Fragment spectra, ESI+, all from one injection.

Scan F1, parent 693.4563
123.0398:0.07
137.0594:0.04 (C8H9O2+)
227.1264:0.04
284.8158:0.05
311.2982:0.04
437.2148:0.08 (C21H34NaO8+)
438.2199:0.07
505.3514:0.27
506.3444:0.05
690.5020:0.04
691.4260:0.05
691.4712:0.04
693.4556:1.00 (C37H66NaO10+ precursor)
Interpretation: Best ion formula, uncertain: C37H66NaO10+. Observed at 572 s.

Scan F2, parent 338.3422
69.0700:0.41 (C5H9+)
81.0698:0.44 (C6H9+)
83.0859:1.00 (C6H11+)
93.0701:0.43 (C7H9+)
95.0858:0.70 (C7H11+)
97.0650:0.44 (C6H9O+)
97.1010:0.97 (C7H13+)
100.0762:0.58 (C5H10NO+)
107.0854:0.64 (C8H11+)
109.1009:0.51 (C8H13+)
111.0806:0.41 (C7H11O+)
111.1167:0.36 (C8H15+)
114.0913:0.59 (C6H12NO+)
121.1013:0.74 (C9H13+)
125.0963:0.41 (C8H13O+)
135.1166:0.93 (C10H15+)
139.1112:0.39 (C9H15O+)
149.1321:0.61 (C11H17+)
163.1483:0.36 (C12H19+)
303.3031:0.39
321.3148:0.36 (C22H41O+ (loss of NH3))
338.3418:0.73 (C22H44NO+ precursor)
Interpretation: C22H44NO+; most likely C22H43NO as [M+H]+. No structure assigned. Observed at 584 s.

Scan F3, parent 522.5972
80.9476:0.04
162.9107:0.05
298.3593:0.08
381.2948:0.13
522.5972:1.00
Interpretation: Best ion formula, uncertain: C36H76N+. Observed at 546 s.

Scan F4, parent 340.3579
83.0858:0.02 (C6H11+)
86.0593:0.03 (C4H8NO+)
88.0762:0.05 (C4H10NO+)
97.0638:0.03 (C6H9O+)
102.0911:0.03 (C5H12NO+)
111.0818:0.04
114.0926:0.04
123.0799:0.03
135.1160:0.04 (C10H15+)
165.0923:0.03
256.2611:0.03
340.3565:1.00 (C22H46NO+ precursor)
Interpretation: The ion is C22H46NO+. A better scan would help confirm this. Observed at 618 s.
Structure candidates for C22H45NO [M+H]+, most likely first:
Docosanamide, CCCCCCCCCCCCCCCCCCCCCC(N)=O (0.29)
N-octadecylbutanamide, CCCCCCCCCCCCCCCCCCNC(=O)CCC (0.08)
2-methyl-N-octadecylpropanamide, CCCCCCCCCCCCCCCCCCNC(=O)C(C)C (0.05)
N-hexadecyl-4-methylpentanamide, CCCCCCCCCCCCCCCCNC(=O)CCC(C)C (0.03)
not listed (0.55)

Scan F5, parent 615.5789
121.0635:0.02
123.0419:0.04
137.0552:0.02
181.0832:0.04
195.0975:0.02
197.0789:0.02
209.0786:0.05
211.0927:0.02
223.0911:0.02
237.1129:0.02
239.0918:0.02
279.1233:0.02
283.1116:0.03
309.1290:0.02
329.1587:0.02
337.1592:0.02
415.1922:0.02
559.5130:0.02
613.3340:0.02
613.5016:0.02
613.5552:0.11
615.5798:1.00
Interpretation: Best ion formula, uncertain: C38H76N2NaO2+. Another ion of the same compound would help confirm this. Observed at 708 s.

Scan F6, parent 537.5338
177.1237:0.06
193.0850:0.05
209.0767:0.05
225.0434:0.05
237.1097:0.08
277.1366:0.06
281.2939:0.14
282.2799:1.00 (C18H36NO+)
283.2825:0.28
285.0081:0.11
299.3088:0.24
300.3142:0.05
351.1793:0.06
355.0799:0.07
371.1627:0.06
381.8010:0.07
408.7820:0.06
415.8085:0.06
426.7946:0.06
535.2930:0.05
Interpretation: Tentatively N-[2-(hexadecanoylamino)ethyl]hexadecanamide, CCCCCCCCCCCCCCCC(=O)NCCNC(=O)CCCCCCCCCCCCCCC or a related isomer (C34H68N2O2, [M+H]+). A better scan would help confirm this. Observed at 640 s.
Structure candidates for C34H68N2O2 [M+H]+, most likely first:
N-[2-(hexadecanoylamino)ethyl]hexadecanamide, CCCCCCCCCCCCCCCC(=O)NCCNC(=O)CCCCCCCCCCCCCCC (0.58)
not listed (0.42)

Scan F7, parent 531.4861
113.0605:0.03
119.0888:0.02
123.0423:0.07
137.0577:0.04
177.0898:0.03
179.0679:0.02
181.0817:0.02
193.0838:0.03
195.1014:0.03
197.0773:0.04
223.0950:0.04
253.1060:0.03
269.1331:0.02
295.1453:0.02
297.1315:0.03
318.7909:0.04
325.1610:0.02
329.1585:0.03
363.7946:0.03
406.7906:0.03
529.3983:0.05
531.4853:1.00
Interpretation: The ion is C32H64N2NaO2+. Another ion of the same compound would help confirm this. Observed at 669 s.

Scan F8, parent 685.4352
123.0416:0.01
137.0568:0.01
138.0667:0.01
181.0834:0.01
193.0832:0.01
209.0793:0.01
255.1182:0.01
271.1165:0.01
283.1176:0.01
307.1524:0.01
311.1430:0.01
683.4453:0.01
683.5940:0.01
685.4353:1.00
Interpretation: The ion is C42H63NaO4P+. Another ion of the same compound would help confirm this. Observed at 711 s.

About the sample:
Organism or sample type: Homo sapiens
Instrument: maXis
Preparation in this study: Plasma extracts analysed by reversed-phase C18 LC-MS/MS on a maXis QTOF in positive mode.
Material: blood plasma
Method: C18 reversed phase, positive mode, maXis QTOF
Project: ONR - Human-Plasma - QTOF
Accession: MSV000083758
